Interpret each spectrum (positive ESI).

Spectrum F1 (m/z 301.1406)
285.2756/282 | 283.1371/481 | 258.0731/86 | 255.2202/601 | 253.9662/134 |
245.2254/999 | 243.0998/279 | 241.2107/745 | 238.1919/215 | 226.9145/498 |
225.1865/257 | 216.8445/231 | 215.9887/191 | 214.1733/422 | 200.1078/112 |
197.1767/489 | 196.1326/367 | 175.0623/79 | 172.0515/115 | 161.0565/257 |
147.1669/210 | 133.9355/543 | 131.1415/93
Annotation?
Ion formula probably C16H22NaO4+. This scan alone may not settle the call. Retention 30.7 min.

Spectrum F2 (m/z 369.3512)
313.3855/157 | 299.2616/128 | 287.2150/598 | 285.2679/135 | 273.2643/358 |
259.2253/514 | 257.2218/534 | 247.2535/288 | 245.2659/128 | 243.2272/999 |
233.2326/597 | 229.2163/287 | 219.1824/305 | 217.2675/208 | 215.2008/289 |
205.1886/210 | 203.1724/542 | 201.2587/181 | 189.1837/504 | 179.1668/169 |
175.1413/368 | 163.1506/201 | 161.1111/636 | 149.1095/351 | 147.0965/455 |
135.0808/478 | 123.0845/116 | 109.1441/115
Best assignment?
Ion formula probably C27H45+. This scan alone may not settle the call. Some main peaks are unassigned, so the spectrum may be mixed. Retention 30.7 min.

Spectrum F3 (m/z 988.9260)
971.8443/113 | 717.6450/15 | 715.6074/24 | 691.6505/11 | 689.6422/999 <C45H85O4+> |
687.6574/24 | 661.5911/38 | 631.5516/37 | 605.5303/18 | 603.5076/515 |
577.5914/19
Which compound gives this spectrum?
Ion formula probably C63H122NO6+. Retention 30.8 min.

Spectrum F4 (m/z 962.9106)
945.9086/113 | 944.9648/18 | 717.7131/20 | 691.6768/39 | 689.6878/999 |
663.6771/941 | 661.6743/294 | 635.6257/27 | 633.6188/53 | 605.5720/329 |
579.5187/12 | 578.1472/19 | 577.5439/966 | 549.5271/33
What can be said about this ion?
Ion formula probably C61H120NO6+. This scan alone may not settle the call. Retention 30.8 min.

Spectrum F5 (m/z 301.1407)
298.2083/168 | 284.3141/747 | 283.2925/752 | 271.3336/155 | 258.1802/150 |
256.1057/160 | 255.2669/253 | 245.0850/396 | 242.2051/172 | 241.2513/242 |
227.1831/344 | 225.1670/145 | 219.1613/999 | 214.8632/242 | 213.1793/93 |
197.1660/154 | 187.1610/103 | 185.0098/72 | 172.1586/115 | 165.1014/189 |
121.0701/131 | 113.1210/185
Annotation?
Ion formula probably C16H22NaO4+. This scan alone may not settle the call. Retention 30.9 min.

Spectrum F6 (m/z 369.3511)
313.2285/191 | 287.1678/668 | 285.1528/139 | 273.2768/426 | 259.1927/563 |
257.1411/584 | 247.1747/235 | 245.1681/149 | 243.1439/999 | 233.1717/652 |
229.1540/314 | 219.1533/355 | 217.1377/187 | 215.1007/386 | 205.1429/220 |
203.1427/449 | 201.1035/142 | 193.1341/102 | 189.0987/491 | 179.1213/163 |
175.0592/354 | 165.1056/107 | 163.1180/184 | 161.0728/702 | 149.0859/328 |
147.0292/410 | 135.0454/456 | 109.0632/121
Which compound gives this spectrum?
Ion formula C27H45+; adduct and structure open. This scan alone may not settle the call. Some main peaks are unassigned, so the spectrum may be mixed. Retention 30.9 min.

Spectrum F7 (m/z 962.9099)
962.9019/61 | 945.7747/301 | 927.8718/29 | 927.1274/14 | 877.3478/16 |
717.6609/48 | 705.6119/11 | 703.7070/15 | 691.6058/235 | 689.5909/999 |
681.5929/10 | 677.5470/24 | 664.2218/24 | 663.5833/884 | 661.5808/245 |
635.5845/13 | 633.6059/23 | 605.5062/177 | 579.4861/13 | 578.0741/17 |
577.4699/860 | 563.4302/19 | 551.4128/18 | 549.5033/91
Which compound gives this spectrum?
Ion formula probably C61H120NO6+. Some main peaks are unassigned, so the spectrum may be mixed. Retention 30.9 min.

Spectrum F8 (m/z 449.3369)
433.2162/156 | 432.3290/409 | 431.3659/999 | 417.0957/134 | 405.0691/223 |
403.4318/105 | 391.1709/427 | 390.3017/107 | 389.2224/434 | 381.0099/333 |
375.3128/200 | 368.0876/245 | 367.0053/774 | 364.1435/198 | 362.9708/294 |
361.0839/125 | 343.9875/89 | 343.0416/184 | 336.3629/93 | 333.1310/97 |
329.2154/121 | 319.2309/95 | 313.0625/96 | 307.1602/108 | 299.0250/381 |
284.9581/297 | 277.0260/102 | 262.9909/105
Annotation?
Ion formula probably C26H45N2O4+. This scan alone may not settle the call. Some main peaks are unassigned, so the spectrum may be mixed. Retention 31.0 min.

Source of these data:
Sample origin: Homo sapiens
Mass spectrometer: LTQ Velos ETD
Study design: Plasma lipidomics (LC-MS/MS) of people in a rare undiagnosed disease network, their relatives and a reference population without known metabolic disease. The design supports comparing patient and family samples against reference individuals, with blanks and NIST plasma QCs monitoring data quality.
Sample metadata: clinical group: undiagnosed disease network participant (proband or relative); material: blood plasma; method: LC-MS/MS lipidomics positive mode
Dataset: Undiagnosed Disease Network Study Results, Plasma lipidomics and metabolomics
